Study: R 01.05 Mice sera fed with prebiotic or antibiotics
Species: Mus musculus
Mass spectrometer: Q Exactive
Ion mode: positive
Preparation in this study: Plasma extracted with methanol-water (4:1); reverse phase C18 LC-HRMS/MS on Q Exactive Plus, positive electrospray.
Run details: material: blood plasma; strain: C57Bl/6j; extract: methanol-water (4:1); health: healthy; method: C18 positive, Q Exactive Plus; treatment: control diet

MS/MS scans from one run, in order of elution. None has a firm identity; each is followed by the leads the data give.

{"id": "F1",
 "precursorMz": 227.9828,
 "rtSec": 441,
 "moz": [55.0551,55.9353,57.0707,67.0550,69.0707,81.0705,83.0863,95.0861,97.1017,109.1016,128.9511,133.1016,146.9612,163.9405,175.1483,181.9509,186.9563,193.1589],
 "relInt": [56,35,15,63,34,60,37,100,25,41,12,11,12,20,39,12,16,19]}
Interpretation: Likely inorganic or metal-containing ion. A better scan would help confirm this.

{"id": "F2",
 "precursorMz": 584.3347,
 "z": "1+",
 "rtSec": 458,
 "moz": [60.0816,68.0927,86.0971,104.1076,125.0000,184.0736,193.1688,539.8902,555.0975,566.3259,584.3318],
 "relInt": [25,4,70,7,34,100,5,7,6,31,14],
 "label": ["C3H10N+","","C5H12N+","C5H14NO+","C2H6O4P+","C5H15NO4P+","","","","C30H49NO7P+ (loss of H2O)","precursor"]}
Interpretation: A weak lead: LPC 22:6;O, C30H50NO8P, [M+H]+.

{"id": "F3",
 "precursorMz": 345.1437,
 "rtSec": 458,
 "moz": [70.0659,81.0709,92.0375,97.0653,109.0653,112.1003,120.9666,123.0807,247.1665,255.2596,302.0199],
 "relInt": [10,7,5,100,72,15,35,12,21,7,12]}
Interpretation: No confident match or formula.

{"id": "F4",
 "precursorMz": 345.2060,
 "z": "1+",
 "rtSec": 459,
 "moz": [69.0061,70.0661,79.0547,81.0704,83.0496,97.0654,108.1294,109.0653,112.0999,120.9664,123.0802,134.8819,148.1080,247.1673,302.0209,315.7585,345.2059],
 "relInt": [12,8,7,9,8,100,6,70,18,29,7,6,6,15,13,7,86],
 "label": ["","","C6H7+","C6H9+","C5H7O+","C6H9O+","","C7H9O+","","","C8H11O+","","","","","","precursor"]}
Interpretation: Likely formula C21H28O4 ([M+H]+, ion C21H29O4+).
Chance of each structure for C21H28O4 [M+H]+: CC12CCC(=O)C=C1CCC1C2CCC2(C=O)C(C(=O)CO)CCC12: 0.10; CC(=O)OC1C(=O)CC2C3CCC4=CC(=O)CCC4(C)C3CCC12C: 0.08; CC12CCC(=O)C=C1CCC1C2CCC2(C)C(C(=O)C(=O)O)CCC12: 0.08; CC12CCC(=O)C=C1CCC1C2CCC2(C)C1CC1OC12C(=O)CO: 0.07; CC12CCC(=O)C=C1CCC1C2CCC2(C)C1CC1OCC(=O)C12O: 0.05; something else: 0.62

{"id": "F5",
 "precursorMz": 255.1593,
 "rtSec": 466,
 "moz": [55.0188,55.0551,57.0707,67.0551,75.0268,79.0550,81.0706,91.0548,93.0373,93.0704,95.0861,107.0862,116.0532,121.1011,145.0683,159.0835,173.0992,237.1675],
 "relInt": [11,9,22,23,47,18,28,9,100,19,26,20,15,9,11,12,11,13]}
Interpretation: Tentative composition C14H23O4+.

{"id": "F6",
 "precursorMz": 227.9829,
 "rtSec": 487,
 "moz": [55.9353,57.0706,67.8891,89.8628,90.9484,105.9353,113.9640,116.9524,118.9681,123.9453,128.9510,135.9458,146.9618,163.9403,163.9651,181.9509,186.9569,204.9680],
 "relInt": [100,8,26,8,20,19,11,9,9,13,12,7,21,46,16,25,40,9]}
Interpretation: Likely inorganic or metal-containing ion.

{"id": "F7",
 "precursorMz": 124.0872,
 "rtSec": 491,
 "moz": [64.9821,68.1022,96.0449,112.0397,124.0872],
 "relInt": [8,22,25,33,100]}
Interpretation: Tentative composition C6H10N3+.

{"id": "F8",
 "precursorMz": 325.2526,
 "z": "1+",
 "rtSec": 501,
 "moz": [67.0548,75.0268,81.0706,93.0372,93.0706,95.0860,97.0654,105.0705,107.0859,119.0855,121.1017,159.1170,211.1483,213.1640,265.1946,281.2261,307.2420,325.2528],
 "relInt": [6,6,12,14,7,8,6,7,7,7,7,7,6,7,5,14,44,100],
 "label": ["C5H7+","","C6H9+","","C7H9+","C7H11+","C6H9O+","C8H9+","C8H11+","C9H11+","C9H13+","C12H15+","C16H19+","C16H21+","","","","precursor"]}
Interpretation: Tentative composition C23H33O+.
